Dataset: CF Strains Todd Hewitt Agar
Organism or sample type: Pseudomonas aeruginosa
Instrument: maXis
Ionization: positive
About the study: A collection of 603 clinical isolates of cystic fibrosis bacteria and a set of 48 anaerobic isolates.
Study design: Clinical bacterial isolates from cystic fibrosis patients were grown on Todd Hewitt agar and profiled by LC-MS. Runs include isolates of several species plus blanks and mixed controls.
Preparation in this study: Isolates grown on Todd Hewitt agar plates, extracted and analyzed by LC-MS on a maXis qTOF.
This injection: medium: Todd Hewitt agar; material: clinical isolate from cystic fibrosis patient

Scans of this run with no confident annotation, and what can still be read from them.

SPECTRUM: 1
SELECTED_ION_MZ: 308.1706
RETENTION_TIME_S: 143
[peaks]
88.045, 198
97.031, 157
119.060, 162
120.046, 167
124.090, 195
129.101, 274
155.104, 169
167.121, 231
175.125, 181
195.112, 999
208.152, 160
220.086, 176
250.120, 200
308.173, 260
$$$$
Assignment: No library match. No confident formula.

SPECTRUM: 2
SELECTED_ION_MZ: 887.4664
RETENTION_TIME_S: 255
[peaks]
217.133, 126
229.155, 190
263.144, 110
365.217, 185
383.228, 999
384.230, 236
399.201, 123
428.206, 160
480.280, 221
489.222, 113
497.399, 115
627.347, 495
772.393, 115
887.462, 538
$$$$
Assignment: Tentative composition C46H63N8O10+. This ion alone may not settle the call. (p = 0.59).
Assigned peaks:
887.462: C46H63N8O10+ precursor
772.393: C42H54N5O9+ (loss of C4H9N3O)
229.155: C11H21N2O3+
217.133: C13H17N2O+

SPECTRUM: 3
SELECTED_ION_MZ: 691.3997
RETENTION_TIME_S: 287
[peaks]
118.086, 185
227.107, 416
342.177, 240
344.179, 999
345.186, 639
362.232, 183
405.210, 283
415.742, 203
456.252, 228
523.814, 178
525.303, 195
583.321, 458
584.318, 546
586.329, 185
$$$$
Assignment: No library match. No confident formula. Low-mass fragments fit 118.086 C5H12NO2+.

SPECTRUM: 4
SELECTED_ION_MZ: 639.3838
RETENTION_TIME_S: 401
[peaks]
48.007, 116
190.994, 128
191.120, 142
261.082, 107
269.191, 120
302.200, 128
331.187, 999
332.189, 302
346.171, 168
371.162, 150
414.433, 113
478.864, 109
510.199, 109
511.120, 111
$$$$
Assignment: Tentative composition C36H56NaO8+. A better scan would help confirm this. (p = 0.83).
Assigned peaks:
269.191: C19H25O+
190.994: C7H4NaO5+

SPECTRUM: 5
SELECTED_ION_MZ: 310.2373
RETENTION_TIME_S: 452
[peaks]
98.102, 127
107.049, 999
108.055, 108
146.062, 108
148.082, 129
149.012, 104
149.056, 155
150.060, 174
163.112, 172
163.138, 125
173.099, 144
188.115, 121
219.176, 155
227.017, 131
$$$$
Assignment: Composition C18H32NO3+; not identified further. Much of the strong signal is not assigned to this ion.

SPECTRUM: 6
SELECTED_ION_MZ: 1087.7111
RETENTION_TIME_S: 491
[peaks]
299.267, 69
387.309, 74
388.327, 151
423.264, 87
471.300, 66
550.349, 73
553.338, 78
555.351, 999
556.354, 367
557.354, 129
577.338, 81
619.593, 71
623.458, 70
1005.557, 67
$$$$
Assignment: Tentative composition C56H104NaO18+. This ion alone may not settle the call. Much of the strong signal is not assigned to this ion.

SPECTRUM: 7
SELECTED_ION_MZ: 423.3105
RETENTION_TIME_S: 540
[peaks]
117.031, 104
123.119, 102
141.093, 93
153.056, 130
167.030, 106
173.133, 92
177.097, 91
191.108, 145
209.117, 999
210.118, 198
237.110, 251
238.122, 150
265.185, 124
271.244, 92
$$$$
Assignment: Tentative composition C25H43O5+. (p = 0.82).
Assigned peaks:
237.110: C13H17O4+ (loss of C12H26O)
209.117: C12H17O3+
173.133: C13H17+

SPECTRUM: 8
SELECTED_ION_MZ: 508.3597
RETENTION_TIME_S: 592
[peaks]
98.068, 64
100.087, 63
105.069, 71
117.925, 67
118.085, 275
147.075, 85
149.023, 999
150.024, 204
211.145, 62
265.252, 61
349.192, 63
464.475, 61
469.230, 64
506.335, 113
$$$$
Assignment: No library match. No confident formula. Low-mass fragments fit 147.075 C5H11N2O3+, 118.085 C5H12NO2+, 105.069 C8H9+.

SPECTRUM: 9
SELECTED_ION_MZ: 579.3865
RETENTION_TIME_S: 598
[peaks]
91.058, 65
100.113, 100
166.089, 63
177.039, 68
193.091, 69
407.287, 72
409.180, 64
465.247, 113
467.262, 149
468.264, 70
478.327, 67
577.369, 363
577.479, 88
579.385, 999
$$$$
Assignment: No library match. No confident formula. Low-mass fragments fit 100.113 C6H14N+.

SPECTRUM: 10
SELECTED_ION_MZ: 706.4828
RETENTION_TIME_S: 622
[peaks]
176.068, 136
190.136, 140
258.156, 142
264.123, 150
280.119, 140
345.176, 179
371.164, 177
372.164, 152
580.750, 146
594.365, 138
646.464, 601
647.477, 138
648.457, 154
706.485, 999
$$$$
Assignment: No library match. No confident formula. Mass differences fit C2H4O2 to 646.464.
